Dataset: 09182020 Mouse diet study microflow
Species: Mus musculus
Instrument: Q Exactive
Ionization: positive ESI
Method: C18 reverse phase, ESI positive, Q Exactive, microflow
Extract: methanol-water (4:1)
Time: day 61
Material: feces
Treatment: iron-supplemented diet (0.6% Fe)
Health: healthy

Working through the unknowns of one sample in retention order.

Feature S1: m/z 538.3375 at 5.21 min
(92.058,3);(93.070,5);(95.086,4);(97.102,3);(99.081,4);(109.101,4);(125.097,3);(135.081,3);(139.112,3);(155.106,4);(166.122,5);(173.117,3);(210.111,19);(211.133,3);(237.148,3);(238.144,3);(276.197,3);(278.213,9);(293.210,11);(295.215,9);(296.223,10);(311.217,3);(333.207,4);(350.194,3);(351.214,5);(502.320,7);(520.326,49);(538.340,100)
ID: Tentative composition C29H48NO8+. This scan alone may not settle the call.

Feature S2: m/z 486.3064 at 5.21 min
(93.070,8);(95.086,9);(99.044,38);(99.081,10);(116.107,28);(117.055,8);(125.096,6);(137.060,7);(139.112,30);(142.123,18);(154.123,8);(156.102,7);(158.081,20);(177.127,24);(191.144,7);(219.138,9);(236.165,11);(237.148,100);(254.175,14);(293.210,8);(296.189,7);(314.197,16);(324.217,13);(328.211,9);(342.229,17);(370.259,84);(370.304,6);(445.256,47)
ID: Small ions: 158.081 C7H12NO3+, 156.102 C8H14NO2+, 154.123 C9H16NO+, 142.123 C8H16NO+, 139.112 C9H15O+, 125.096 C8H13O+, 117.055 C5H9O3+, 116.107 C6H14NO+, 99.081 C6H11O+, 99.044 C5H7O2+, 95.086 C7H11+, 93.070 C7H9+. No formula scored well. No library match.

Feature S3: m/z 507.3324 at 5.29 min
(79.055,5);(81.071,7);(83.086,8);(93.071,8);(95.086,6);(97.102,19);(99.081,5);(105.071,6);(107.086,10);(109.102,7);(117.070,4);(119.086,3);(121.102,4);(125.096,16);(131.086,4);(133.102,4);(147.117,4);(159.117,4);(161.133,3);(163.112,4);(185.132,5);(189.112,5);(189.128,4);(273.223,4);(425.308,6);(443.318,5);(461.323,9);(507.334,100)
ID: Precursor loses CH2O2 + H2O to 443.318. Formula candidates: C29H47O7+ (score 0.65, explains 86%). If right, neutral C29H46O7, [M+H]+. Under C29H47O7+: assigned ions: 443.318 C28H43O4+, 425.308 C28H41O3+, 273.223 C19H29O+, 189.128 C13H17O+, 189.112 C9H17O4+, 185.132 C14H17+, 163.112 C11H15O+, 161.133 C12H17+, 159.117 C12H15+, 147.117 C11H15+, 133.102 C10H13+, 131.086 C10H11+, 125.096 C8H13O+, 119.086 C9H11+, 117.070 C9H9+, 109.102 C8H13+, 107.086 C8H11+, 105.071 C8H9+, 99.081 C6H11O+, 97.102 C7H13+, 95.086 C7H11+, 93.071 C7H9+, 83.086 C6H11+, 81.071 C6H9+, 79.055 C6H7+. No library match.

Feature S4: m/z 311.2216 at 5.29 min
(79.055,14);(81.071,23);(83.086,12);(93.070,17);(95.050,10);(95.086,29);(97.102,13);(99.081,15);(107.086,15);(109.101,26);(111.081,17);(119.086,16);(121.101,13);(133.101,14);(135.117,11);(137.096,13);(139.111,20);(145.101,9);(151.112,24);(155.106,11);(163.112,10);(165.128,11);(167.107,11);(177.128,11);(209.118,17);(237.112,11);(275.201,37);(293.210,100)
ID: Composition C18H31O4+; not identified further.
Annotated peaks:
275.201 C18H27O2+
209.118 C12H17O3+
177.128 C12H17O+
167.107 C10H15O2+
165.128 C11H17O+
163.112 C11H15O+
155.106 C9H15O2+
151.112 C10H15O+
145.101 C11H13+
139.111 C9H15O+
137.096 C9H13O+
135.117 C10H15+
133.101 C10H13+
119.086 C9H11+
111.081 C7H11O+
109.101 C8H13+
107.086 C8H11+
99.081 C6H11O+
97.102 C7H13+
95.086 C7H11+
95.050 C6H7O+
93.070 C7H9+
83.086 C6H11+
81.071 C6H9+
79.055 C6H7+

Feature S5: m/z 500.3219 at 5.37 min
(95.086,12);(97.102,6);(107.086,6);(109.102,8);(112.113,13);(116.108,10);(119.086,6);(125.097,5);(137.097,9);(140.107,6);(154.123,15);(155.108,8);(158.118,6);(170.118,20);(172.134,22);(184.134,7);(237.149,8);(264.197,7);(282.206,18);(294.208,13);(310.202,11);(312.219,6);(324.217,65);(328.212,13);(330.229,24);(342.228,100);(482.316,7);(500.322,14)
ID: Formula candidates: C26H46NO8+ (score 0.71, explains 80%). Under C26H46NO8+: assigned ions: 342.228 C18H32NO5+, 330.229 C17H32NO5+, 328.212 C17H30NO5+, 324.217 C18H30NO4+, 310.202 C17H28NO4+, 264.197 C16H26NO2+, 237.149 C14H21O3+, 184.134 C10H18NO2+, 172.134 C9H18NO2+, 170.118 C9H16NO2+, 158.118 C8H16NO2+, 155.108 C9H15O2+, 154.123 C9H16NO+, 140.107 C8H14NO+, 137.097 C9H13O+, 125.097 C8H13O+, 119.086 C9H11+, 116.108 C6H14NO+, 112.113 C7H14N+, 109.102 C8H13+, 107.086 C8H11+, 97.102 C7H13+, 95.086 C7H11+. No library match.

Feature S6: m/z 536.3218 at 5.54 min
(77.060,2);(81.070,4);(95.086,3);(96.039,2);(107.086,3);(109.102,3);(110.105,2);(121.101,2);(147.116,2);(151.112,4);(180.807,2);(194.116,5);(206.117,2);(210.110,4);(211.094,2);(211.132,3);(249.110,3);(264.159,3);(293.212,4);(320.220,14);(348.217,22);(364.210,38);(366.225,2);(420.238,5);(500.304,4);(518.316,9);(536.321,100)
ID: Small ions: 151.112 C10H15O+, 109.102 C8H13+, 107.086 C8H11+, 95.086 C7H11+, 81.070 C6H9+. No formula scored well. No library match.

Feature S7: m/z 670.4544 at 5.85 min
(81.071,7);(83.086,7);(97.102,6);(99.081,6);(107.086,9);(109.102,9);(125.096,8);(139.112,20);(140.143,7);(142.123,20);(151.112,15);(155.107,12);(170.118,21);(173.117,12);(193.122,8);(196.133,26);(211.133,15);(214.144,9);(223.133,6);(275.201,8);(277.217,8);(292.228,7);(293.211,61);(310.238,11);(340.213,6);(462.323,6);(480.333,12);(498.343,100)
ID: Small ions: 173.117 C9H17O3+, 170.118 C9H16NO2+, 155.107 C9H15O2+, 151.112 C10H15O+, 142.123 C8H16NO+, 140.143 C9H18N+, 139.112 C9H15O+, 125.096 C8H13O+, 109.102 C8H13+, 107.086 C8H11+, 99.081 C6H11O+, 97.102 C7H13+, 83.086 C6H11+, 81.071 C6H9+. Formula candidates: C36H64NO10+ (score 0.40, explains 100%). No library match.

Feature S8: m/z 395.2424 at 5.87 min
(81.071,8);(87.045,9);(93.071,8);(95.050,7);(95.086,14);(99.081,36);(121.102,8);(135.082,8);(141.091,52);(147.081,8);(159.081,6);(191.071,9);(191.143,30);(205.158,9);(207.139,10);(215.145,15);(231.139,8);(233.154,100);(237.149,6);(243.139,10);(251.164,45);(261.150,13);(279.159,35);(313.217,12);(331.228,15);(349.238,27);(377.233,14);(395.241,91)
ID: Precursor loses H2O to 377.233, CH2O2 to 349.238, CH2O2 + H2O to 331.228. Small ions: 99.081 C6H11O+, 95.086 C7H11+, 93.071 C7H9+, 87.045 C4H7O2+. No formula scored well. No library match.

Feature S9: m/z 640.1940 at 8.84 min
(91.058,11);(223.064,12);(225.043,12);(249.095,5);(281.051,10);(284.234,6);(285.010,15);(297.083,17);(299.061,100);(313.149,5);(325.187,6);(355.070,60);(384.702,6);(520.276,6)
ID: Reads as siloxane background ion.
